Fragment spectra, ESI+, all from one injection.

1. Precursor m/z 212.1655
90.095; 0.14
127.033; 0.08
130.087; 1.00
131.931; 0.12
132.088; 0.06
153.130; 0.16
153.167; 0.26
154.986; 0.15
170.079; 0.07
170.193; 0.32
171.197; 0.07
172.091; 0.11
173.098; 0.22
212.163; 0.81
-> Composition C12H22NO2+; not identified further. A better scan would help confirm this. Elutes at 13.7 min.

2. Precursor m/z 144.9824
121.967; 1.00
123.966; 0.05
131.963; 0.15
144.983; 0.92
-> Reads as inorganic or metal-containing ion. Confidence 0.80. Elutes at 13.8 min.

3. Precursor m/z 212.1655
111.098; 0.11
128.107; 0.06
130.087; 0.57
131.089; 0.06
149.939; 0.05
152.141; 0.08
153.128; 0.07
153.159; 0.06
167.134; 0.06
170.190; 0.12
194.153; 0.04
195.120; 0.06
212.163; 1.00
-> C12H22NO2+; most likely C12H21NO2 as [M+H]+. No structure assigned. Confidence 0.81. Elutes at 13.8 min.
Peak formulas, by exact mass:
  128.107: C7H14NO+ (loss of C5H8O)
  130.087: C6H12NO2+ (loss of C6H10)
  153.128: C10H17O+ (loss of C2H5NO)
  194.153: C12H20NO+ (loss of H2O)
  212.163: precursor

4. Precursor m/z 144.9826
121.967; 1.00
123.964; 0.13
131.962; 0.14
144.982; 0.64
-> Reads as inorganic or metal-containing ion. Confidence 0.80. Elutes at 13.8 min.

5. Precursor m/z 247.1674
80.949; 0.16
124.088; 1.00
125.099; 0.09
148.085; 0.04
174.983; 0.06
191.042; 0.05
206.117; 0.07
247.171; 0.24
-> Ion formula probably C12H19N6+. A better scan would help confirm this. Confidence 0.90. Elutes at 13.9 min.
Peak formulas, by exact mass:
  124.088: C6H10N3+ (loss of C6H9N3)
  148.085: C8H10N3+ (loss of C4H9N3)

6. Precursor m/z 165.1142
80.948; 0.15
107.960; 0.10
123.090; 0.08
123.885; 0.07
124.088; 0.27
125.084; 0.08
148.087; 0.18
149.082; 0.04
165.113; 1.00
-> Ion formula probably C8H13N4+. A better scan would help confirm this. Elutes at 13.9 min.

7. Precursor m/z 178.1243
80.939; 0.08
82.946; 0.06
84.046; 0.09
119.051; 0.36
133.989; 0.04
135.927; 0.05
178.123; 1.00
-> Composition C11H16NO+; not identified further. A better scan would help confirm this. Elutes at 13.9 min.

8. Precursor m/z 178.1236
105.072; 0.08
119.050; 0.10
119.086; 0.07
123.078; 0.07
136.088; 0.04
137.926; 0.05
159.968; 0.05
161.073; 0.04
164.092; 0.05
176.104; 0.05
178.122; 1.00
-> Ion formula probably C11H16NO+. Elutes at 14.0 min.

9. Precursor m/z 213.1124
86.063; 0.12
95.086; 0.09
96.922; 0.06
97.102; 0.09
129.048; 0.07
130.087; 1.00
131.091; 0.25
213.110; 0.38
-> Low-mass fragments fit 97.102 C7H13+, 95.086 C7H11+. Elutes at 14.1 min.

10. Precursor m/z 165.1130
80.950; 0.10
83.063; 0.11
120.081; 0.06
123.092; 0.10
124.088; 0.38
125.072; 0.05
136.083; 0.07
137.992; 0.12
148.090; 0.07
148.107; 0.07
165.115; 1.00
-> Low-mass fragments fit 123.092 C7H11N2+. Elutes at 14.1 min.

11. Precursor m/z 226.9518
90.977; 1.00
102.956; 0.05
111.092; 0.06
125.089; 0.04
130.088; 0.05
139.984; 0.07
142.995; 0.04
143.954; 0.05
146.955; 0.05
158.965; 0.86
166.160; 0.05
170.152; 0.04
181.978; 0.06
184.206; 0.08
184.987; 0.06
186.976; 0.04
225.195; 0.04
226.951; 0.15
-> Reads as inorganic or metal-containing ion. Confidence 0.80. Elutes at 14.2 min.

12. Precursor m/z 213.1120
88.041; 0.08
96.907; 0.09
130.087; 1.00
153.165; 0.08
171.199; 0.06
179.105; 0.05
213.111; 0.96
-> No annotation. Elutes at 14.2 min.

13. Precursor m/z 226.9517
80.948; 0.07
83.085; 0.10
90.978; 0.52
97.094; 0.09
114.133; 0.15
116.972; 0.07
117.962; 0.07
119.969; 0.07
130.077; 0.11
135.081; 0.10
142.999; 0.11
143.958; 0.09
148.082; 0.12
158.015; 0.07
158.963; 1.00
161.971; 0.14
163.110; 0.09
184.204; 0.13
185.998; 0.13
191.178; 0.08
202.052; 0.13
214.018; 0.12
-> Reads as salt cluster ion (C3H3O6Na4+). A better scan would help confirm this. Confidence 0.95. Elutes at 14.2 min.

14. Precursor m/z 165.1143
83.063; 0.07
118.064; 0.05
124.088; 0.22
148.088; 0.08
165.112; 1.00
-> Ion formula probably C8H13N4+. Confidence 0.83. Elutes at 14.2 min.
Peak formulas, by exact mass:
  124.088: C6H10N3+ (loss of C2H3N)
  148.088: C8H10N3+ (loss of NH3)
  165.112: precursor

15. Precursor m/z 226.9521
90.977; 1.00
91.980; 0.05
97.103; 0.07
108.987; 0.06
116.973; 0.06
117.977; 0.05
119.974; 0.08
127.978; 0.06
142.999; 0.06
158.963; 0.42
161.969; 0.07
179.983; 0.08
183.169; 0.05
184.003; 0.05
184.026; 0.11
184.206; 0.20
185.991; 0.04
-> Reads as salt cluster ion (C3H3O6Na4+). Confidence 0.97. Elutes at 14.2 min.

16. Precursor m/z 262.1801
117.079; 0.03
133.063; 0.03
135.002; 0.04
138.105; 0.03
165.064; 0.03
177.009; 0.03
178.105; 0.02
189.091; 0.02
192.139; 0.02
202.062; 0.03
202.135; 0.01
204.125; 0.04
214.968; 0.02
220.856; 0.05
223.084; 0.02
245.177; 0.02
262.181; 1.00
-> Ion formula probably C16H24NO2+. A better scan would help confirm this. Elutes at 14.2 min.

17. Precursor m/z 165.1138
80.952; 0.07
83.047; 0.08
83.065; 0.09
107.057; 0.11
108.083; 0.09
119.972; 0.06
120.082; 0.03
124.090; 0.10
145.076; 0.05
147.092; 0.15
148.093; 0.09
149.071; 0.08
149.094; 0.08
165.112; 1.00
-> Ion formula probably C8H13N4+. A better scan would help confirm this. Elutes at 14.3 min.

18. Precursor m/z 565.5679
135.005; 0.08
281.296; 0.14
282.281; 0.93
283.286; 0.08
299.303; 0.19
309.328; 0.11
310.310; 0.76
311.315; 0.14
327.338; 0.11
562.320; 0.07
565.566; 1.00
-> [M+H]+ of C36H72N2O2; a weak lead is N-[2-(hexadecanoylamino)ethyl]octadecanamide, CCCCCCCCCCCCCCCCCC(=O)NCCNC(=O)CCCCCCCCCCCCCCC or something close to it. Confidence 0.52. Elutes at 14.3 min.
Peak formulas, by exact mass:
  281.296: C18H37N2+
  282.281: C18H36NO+
  299.303: C18H39N2O+
  309.328: C20H41N2+
  310.310: C20H40NO+
  327.338: C20H43N2O+
  565.566: precursor
Structure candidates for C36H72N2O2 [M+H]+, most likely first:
  N-[2-(hexadecanoylamino)ethyl]octadecanamide, CCCCCCCCCCCCCCCCCC(=O)NCCNC(=O)CCCCCCCCCCCCCCC 41%
  not listed 59%

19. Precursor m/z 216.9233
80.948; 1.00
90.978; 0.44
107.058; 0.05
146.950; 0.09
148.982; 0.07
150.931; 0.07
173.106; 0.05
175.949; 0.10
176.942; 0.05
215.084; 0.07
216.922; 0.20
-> Reads as salt cluster ion (C2H2O4ClNa4+). A better scan would help confirm this. Confidence 0.95. Elutes at 14.3 min.

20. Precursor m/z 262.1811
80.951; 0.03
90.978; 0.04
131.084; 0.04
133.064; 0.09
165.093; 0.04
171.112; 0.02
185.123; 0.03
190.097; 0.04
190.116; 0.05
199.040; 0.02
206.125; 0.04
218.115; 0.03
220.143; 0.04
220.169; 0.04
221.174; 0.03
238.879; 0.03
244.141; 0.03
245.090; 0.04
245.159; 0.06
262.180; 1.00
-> Ion formula probably C16H24NO2+. Elutes at 14.3 min.

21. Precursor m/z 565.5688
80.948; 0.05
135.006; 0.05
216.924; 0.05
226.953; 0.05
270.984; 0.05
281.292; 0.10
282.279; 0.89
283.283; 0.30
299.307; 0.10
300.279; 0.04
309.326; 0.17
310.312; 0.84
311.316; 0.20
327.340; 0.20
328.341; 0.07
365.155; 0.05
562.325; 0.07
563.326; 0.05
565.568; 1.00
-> [M+H]+ of C36H72N2O2; a weak lead is N-[2-(hexadecanoylamino)ethyl]octadecanamide, CCCCCCCCCCCCCCCCCC(=O)NCCNC(=O)CCCCCCCCCCCCCCC or something close to it. Confidence 0.52. Elutes at 14.3 min.
Peak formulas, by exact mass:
  281.292: C18H37N2+
  282.279: C18H36NO+
  299.307: C18H39N2O+
  309.326: C20H41N2+
  310.312: C20H40NO+
  565.568: precursor
Structure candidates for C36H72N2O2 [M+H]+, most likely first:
  N-[2-(hexadecanoylamino)ethyl]octadecanamide, CCCCCCCCCCCCCCCCCC(=O)NCCNC(=O)CCCCCCCCCCCCCCC 41%
  not listed 59%

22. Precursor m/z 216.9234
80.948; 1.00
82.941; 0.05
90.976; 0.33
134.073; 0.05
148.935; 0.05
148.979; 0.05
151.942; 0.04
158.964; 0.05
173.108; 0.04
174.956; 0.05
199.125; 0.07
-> Reads as salt cluster ion (C2H2O4ClNa4+). A better scan would help confirm this. Confidence 0.95. Elutes at 14.3 min.

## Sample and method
Source: Mus musculus
Mass spectrometer: maXis
Sample: health: autism spectrum disorder model
Data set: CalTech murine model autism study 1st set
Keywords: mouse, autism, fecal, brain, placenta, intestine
